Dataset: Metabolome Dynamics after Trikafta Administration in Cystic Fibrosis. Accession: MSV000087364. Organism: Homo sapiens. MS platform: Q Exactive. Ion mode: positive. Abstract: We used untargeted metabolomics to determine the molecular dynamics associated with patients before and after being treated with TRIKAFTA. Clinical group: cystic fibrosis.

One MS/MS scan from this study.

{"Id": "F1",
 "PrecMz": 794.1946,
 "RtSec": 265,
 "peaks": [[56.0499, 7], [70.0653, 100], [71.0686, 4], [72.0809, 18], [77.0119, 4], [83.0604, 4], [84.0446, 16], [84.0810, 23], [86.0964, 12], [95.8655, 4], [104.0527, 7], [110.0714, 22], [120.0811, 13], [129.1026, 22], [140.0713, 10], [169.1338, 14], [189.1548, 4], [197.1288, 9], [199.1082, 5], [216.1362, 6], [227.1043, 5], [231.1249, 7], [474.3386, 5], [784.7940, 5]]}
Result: Low-mass fragments fit 169.1338 C9H17N2O+, 140.0713 C7H10NO2+, 129.1026 C6H13N2O+, 120.0811 C8H10N+, 110.0714 C5H8N3+, 86.0964 C5H12N+, 84.0810 C5H10N+, 84.0446 C4H6NO+, 72.0809 C4H10N+, 70.0653 C4H8N+, 56.0499 C3H6N+. No formula scored well. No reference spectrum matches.
